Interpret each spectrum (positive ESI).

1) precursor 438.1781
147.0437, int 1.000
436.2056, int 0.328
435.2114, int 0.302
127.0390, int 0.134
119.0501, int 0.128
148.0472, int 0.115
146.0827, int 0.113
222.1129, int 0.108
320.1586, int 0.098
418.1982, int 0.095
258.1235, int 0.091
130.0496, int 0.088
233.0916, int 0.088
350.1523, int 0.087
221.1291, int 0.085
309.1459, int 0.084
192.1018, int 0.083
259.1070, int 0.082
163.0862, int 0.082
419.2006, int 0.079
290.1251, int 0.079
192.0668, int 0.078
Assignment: Ion C21H28NO9+, likely [M+NH4]+ of C21H24O9; structure open. This scan alone may not settle the call. Confidence 0.72. RT 2.8 min.

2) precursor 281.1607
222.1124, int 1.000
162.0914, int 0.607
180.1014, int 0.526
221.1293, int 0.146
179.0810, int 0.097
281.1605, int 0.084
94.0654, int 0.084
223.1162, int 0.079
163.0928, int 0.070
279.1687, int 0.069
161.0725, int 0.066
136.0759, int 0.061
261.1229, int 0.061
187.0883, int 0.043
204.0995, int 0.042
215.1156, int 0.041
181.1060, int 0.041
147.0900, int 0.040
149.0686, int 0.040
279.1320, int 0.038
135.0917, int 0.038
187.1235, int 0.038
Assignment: Tentative formulas, best first: C13H21N4O3+, score 0.88. If right, neutral C13H20N4O3, [M+H]+. By mass alone: 136.0759 C8H10NO+, 94.0654 C6H8N+. RT 2.6 min.

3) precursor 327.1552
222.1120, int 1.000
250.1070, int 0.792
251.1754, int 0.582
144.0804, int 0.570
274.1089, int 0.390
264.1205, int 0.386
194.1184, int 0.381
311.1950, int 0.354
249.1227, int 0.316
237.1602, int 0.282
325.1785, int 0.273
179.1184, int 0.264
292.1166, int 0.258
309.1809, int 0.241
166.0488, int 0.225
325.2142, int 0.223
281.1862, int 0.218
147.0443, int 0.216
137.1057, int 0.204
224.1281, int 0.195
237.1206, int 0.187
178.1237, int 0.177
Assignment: Tentative formulas, best first: C15H23N2O6+, score 0.14. Mass differences fit H2O + NH3 to 292.1166. By mass alone: 144.0804 C10H10N+. RT 2.6 min.

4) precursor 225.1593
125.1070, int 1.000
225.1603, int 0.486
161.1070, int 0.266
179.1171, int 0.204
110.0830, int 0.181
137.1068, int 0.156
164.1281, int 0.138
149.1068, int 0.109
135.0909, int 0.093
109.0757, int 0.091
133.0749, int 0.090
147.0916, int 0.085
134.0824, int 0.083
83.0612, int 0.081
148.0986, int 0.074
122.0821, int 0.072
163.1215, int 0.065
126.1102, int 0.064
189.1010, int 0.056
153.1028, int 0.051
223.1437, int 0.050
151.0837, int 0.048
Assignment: Tentative composition C12H21N2O2+. The call may need more than this one scan. Confidence 0.53. RT 2.4 min.

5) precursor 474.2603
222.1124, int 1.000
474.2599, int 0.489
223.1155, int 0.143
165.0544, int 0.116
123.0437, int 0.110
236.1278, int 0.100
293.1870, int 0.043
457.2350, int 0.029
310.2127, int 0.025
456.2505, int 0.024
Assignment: Likely Di-dihydrocaffeoyl spermidine, O=C(CCc1ccc(O)c(O)c1)NCCCCNCCCNC(=O)CCc1ccc(O)c(O)c1 (C25H35N3O6, [M+H]+). Confidence 0.81. RT 2.7 min.
Candidates for C25H35N3O6 [M+H]+, with the chance of each: Di-dihydrocaffeoyl spermidine, O=C(CCc1ccc(O)c(O)c1)NCCCCNCCCNC(=O)CCc1ccc(O)c(O)c1 (81%); NCCCCN(CCCNC(=O)CCc1ccc(O)c(O)c1)C(=O)CCc1ccc(O)c(O)c1 (6%); NCCCNCCCCN(C(=O)CCc1ccc(O)c(O)c1)C(=O)CCc1ccc(O)c(O)c1 (3%); NCCCN(CCCCNC(=O)CCc1ccc(O)c(O)c1)C(=O)CCc1ccc(O)c(O)c1 (3%); none of these (7%)

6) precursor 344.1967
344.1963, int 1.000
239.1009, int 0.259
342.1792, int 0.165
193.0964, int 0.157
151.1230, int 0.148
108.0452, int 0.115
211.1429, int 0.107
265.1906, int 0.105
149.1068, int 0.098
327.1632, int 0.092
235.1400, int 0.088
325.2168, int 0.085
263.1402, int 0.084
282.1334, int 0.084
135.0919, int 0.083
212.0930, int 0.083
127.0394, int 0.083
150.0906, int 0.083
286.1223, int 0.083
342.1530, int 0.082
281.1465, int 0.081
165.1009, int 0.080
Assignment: By mass alone: 151.1230 C9H15N2+, 149.1068 C9H13N2+, 135.0919 C8H11N2+, 127.0394 C6H7O3+. RT 2.7 min.

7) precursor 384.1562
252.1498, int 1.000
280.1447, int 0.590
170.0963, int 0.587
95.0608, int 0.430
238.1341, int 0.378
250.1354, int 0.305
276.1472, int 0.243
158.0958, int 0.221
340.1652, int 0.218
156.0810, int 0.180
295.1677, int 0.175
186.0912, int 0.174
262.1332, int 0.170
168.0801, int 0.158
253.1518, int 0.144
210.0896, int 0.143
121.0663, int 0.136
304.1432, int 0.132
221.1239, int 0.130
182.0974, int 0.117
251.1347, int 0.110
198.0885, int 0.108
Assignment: Likely calcium adduct ion: CaC16H28N2O6+. Confidence 0.57. RT 2.3 min.

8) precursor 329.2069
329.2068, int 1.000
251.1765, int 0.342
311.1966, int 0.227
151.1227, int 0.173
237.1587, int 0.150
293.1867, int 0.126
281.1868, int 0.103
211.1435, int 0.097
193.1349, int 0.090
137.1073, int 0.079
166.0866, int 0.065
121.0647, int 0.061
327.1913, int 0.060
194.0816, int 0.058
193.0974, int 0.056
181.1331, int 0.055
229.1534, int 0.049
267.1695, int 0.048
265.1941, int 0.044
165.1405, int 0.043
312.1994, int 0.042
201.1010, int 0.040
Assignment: Ion C16H29N2O5+, likely [M+H]+ of C16H28N2O5; structure open. Confidence 0.76. RT 2.3 min.

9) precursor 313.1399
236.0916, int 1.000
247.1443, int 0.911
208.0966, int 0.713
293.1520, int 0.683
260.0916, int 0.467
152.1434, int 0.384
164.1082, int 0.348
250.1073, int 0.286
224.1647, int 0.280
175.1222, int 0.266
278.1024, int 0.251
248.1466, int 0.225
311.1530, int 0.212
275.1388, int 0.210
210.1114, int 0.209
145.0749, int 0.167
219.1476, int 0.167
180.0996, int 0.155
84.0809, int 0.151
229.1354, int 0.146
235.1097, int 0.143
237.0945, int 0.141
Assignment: Ion C14H21N2O6+, likely [M+H]+ of C14H20N2O6; structure open. This scan alone may not settle the call. Confidence 0.70. RT 2.7 min.

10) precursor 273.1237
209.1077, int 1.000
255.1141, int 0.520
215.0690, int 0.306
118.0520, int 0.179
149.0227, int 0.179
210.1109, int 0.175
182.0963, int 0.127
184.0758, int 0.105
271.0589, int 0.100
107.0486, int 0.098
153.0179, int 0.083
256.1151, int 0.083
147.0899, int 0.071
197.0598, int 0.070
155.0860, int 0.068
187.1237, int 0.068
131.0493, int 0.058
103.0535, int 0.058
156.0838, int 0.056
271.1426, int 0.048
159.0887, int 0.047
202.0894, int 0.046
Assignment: Ion C15H17N2O3+, likely [M+H]+ of C15H16N2O3; structure open. Confidence 0.77. RT 2.7 min.

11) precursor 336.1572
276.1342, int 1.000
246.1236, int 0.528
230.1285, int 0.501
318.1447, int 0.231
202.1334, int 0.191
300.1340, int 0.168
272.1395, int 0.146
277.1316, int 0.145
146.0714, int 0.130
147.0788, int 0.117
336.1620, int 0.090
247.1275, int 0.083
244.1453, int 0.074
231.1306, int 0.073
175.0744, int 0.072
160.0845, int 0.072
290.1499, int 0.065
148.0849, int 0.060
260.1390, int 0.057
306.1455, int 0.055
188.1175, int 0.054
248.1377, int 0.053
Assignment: Tentative formulas, best first: C16H22N3O5+, score 0.24. Mass differences fit H2O to 318.1447, C2H4O2 to 276.1342, CH2O2 + H2O to 272.1395. RT 2.2 min.

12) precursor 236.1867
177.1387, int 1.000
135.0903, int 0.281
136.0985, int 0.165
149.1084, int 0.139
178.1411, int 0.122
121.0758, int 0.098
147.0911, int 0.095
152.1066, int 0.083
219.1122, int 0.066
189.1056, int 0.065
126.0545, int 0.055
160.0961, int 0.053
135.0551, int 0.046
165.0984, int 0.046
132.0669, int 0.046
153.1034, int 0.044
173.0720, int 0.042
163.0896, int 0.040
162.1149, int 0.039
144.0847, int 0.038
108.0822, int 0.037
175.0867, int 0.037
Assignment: Tentative composition C12H22N5+. The call may need more than this one scan. Confidence 0.57. RT 2.8 min.

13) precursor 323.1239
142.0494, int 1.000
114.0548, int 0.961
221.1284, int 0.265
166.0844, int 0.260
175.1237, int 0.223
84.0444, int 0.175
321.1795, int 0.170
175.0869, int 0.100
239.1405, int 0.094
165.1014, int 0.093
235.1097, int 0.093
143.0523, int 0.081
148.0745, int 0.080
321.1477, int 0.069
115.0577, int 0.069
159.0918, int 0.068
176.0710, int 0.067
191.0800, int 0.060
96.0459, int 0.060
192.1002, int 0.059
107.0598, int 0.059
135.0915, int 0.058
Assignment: Ion C15H19N2O6+, likely [M+H]+ of C15H18N2O6; structure open. Confidence 0.85. RT 2.8 min.

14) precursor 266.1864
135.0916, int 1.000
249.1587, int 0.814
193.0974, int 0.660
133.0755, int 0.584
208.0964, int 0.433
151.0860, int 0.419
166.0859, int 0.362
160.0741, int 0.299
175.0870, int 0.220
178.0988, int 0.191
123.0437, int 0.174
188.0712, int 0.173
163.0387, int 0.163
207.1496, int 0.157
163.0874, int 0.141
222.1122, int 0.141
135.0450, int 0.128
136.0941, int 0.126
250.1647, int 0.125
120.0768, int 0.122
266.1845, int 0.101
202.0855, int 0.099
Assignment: Tentative composition C14H24N3O2+. Confidence 0.78. RT 2.4 min.

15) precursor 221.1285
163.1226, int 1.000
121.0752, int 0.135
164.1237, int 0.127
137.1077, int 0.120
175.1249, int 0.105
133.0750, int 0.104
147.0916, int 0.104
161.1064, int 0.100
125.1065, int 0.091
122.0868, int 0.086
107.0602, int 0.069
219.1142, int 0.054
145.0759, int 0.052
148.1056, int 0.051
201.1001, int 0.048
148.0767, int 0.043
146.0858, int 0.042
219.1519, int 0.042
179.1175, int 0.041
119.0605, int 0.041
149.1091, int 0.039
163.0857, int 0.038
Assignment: Ion C12H17N2O2+, likely [M+H]+ of C12H16N2O2; structure open. Confidence 0.73. RT 2.4 min.

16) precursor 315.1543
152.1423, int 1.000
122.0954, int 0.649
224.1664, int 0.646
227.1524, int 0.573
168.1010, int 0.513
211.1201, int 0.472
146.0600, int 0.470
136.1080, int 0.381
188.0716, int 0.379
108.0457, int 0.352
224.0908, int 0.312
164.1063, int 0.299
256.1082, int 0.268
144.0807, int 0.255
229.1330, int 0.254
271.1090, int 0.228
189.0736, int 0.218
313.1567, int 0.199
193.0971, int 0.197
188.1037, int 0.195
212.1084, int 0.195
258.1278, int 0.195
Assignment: Mass differences fit C3H9NO2 to 224.0908. By mass alone: 152.1423 C10H18N+, 144.0807 C10H10N+, 122.0954 C8H12N+. RT 2.5 min.

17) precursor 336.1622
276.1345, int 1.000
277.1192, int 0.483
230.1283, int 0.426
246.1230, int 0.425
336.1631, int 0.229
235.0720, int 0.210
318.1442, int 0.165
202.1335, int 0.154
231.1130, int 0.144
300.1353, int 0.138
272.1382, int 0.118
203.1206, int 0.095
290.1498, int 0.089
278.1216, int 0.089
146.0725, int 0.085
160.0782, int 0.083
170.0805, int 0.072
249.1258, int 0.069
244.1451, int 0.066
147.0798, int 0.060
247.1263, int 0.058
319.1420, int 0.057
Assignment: Likely calcium adduct ion: CaC17H28O4+. Confidence 0.67. RT 2.2 min.

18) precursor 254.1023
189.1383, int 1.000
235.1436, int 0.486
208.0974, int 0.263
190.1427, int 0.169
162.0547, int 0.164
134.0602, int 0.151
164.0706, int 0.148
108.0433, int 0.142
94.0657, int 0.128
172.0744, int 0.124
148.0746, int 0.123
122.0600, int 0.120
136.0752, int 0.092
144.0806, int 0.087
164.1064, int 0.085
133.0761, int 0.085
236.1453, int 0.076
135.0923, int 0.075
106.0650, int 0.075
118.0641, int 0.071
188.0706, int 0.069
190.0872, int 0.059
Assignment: Tentative composition C12H16NO5+. Some main peaks are unassigned, so the spectrum may be mixed. RT 2.6 min.

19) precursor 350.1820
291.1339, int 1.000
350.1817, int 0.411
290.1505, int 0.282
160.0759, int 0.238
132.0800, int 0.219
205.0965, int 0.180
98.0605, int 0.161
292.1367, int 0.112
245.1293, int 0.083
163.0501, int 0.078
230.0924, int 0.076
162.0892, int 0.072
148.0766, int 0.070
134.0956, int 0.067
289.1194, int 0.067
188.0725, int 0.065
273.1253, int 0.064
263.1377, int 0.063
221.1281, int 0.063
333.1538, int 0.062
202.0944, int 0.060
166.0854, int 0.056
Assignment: Ion C16H24N5O4+, likely [M+H]+ of C16H23N5O4; structure open. Confidence 0.80. RT 2.6 min.

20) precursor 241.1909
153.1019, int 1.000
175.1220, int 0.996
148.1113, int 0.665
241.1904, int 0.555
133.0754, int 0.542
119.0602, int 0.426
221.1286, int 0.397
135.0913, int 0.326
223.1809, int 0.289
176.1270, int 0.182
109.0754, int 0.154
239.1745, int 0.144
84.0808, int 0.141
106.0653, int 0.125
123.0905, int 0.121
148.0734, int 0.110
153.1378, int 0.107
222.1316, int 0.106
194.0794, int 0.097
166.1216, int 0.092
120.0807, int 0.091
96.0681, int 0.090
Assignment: Ion C13H25N2O2+, likely [M+H]+ of C13H24N2O2; structure open. Confidence 0.78. RT 2.5 min.

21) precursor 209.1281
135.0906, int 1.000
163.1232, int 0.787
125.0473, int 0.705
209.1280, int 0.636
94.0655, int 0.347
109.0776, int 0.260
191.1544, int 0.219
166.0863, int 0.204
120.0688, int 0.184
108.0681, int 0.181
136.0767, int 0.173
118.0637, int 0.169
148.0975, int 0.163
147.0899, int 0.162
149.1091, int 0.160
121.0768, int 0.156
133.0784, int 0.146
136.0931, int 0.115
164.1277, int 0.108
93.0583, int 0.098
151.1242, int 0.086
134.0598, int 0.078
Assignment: The ion is C11H17N2O2+. This scan alone may not settle the call. Confidence 0.97. RT 2.3 min.

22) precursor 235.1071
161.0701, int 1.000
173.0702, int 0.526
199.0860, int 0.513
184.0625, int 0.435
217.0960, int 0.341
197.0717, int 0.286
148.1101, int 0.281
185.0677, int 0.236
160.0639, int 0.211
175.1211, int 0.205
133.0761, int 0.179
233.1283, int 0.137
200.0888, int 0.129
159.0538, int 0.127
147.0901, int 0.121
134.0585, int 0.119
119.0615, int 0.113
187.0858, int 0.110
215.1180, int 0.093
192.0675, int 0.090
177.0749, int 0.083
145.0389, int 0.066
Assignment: Tentative formulas, best first: C12H15N2O3+, score 0.89. If right, neutral C12H14N2O3, [M+H]+. Mass differences fit H2O to 217.0960, 2 H2O to 199.0860. By mass alone: 133.0761 C8H9N2+. RT 2.5 min.

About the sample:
Species: Solanum tuberosum
Instrument: maXis
Preparation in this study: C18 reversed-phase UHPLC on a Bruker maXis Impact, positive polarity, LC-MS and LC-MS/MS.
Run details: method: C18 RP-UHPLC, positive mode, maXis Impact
Project: Food potato 2018
MassIVE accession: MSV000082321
